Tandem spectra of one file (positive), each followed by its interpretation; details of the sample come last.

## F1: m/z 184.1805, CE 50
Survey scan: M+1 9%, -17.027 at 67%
strong (>30%): 72.081 [C4H10N+] 113.107 [C6H13N2+ loss of C4H9N]
medium (5-30%): 43.969 94.100
Interpretation: C10H22N3+; most likely C10H21N3 as [M+H]+. No structure assigned. Estimated probability 0.78. Elutes at 12.1 min.

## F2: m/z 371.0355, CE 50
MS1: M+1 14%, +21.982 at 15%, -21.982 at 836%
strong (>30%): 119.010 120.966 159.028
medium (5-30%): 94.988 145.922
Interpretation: Composition C10H13N4NaO8P+; not identified further. Some main peaks are unassigned, so the spectrum may be mixed. Elutes at 12.1 min.

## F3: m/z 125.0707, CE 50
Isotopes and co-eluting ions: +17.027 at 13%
strong (>30%): 53.051 107.061 [C6H7N2+ loss of H2O] 125.071 [C6H9N2O+ (precursor)]
Interpretation: C6H9N2O+; most likely C6H8N2O as [M+H]+. No structure assigned. A better scan would help confirm this. Estimated probability 0.82. Elutes at 12.1 min.
Chance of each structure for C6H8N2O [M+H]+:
  2,4-diaminophenol, Nc1ccc(O)c(N)c1: 35%
  other: 65%

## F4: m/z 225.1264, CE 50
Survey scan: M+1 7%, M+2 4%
strong (>30%): 58.065 [C3H8N+] 168.070 [C5H14NO3S+ loss of C3H7N] 225.127 [C8H21N2O3S+ (precursor)]
medium (5-30%): 77.060 [C3H9O2+]
Interpretation: Best ion formula, uncertain: C8H21N2O3S+. Estimated probability 0.86. Elutes at 12.0 min.
Chance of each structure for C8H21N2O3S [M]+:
  3-aminopropyl-dimethyl-(3-sulfopropyl)azanium, C[N+](C)(CCCN)CCCS(=O)(=O)O: 16%
  other: 84%

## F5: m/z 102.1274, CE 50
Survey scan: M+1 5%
strong (>30%): 102.128 [C6H16N+ (precursor)]
medium (5-30%): 58.065 [C3H8N+ loss of C3H8] 74.096 [C4H12N+ loss of C2H4]
weak (<5%): 44.929 46.065 [C2H8N+ loss of C4H8] 81.973
Interpretation: C6H16N+; most likely C6H15N as [M+H]+. No structure assigned. Class: Organonitrogen compounds. Estimated probability 0.83. Elutes at 12.1 min.
Chance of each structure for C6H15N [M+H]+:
  Triethylamine, CCN(CC)CC: 41%
  hexylamine, CCCCCCN: 18%
  methanidyl(pentan-2-yl)azanium, [CH2-][NH2+]C(C)CCC: 3%
  other: 38%

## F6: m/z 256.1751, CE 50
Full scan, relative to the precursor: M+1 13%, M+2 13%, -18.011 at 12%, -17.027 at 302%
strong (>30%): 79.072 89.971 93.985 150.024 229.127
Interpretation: Composition C10H26NO6+; not identified further. Another ion of the same compound would help confirm this. Some main peaks are unassigned, so the spectrum may be mixed. Elutes at 12.0 min.

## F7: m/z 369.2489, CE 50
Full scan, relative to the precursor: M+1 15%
strong (>30%): 58.065 [C3H8N+] 75.013 84.081 [C5H10N+] 168.102 [C9H14NO2+] 241.156 296.129 369.249 [C18H33N4O4+ (precursor)]
Interpretation: Best ion formula, uncertain: C18H33N4O4+. A better scan would help confirm this. Estimated probability 0.76. Elutes at 12.1 min.

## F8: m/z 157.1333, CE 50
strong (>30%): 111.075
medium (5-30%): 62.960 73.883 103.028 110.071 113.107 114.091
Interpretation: Best ion formula, uncertain: C8H17N2O+. A better scan would help confirm this. Some main peaks are unassigned, so the spectrum may be mixed. The spectrum may be mixed. Elutes at 12.0 min.

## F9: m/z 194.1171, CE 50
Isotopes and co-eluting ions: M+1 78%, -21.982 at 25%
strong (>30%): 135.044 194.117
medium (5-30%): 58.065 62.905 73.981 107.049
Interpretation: Mass differences fit C3H9N to 135.044. By mass alone: 107.049 C7H7O+, 58.065 C3H8N+. Elutes at 12.1 min.

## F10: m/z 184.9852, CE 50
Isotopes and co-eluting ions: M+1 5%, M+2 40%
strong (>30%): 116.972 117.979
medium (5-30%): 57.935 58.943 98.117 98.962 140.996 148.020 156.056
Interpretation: Likely inorganic or metal-containing ion. Estimated probability 0.80. Elutes at 12.1 min.

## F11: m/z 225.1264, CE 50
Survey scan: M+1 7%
strong (>30%): 58.065 [C3H8N+] 168.069 [C5H14NO3S+ loss of C3H7N] 225.128 [C8H21N2O3S+ (precursor)]
medium (5-30%): 56.898 78.878
Interpretation: Best ion formula, uncertain: C8H21N2O3S+. Estimated probability 0.71. Elutes at 12.1 min.

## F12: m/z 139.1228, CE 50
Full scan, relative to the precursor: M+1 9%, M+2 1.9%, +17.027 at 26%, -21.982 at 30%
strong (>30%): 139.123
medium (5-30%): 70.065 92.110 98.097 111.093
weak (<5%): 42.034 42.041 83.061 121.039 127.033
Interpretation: Composition C8H15N2+; not identified further. A better scan would help confirm this. Elutes at 12.1 min.

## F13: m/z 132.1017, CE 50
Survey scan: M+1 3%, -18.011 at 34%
strong (>30%): 86.096 [C5H12N+ loss of CH2O2]
medium (5-30%): 44.050 [C2H6N+ loss of C4H8O2] 69.070 [C5H9+ loss of CH5NO2]
weak (<5%): 121.028
Interpretation: Likely Leucine, CC(C)CC(N)C(=O)O or a close isomer (C6H13NO2, [M+H]+). Class: Carboxylic acids and derivatives. Estimated probability 0.82. Elutes at 12.0 min.
Chance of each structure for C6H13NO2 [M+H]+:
  Leucine, CC(C)CC(N)C(=O)O: 82%
  other: 18%

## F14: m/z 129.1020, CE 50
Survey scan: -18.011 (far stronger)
strong (>30%): 112.100 129.103 [C6H13N2O+ (precursor)]
medium (5-30%): 43.910 55.054 [C4H7+ loss of C2H6N2O] 112.112
Interpretation: C6H13N2O+; most likely C6H12N2O as [M+H]+. No structure assigned. Estimated probability 0.82. Elutes at 12.1 min.

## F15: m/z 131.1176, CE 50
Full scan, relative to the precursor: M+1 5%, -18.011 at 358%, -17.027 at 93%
strong (>30%): 131.118 [C6H15N2O+ (precursor)]
medium (5-30%): 44.049 [C2H6N+ loss of C4H9NO] 88.076 [C4H10NO+ loss of C2H5N]
Interpretation: C6H15N2O+; most likely C6H14N2O as [M+H]+. No structure assigned. A better scan would help confirm this. Estimated probability 0.82. Elutes at 12.1 min.

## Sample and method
Sample origin: Homo sapiens (uninfected)
Instrument: Thermo Orbitrap Exploris 240
Dose: 41 µM
Material: red blood cells
Time: 8 h
Health: uninfected
This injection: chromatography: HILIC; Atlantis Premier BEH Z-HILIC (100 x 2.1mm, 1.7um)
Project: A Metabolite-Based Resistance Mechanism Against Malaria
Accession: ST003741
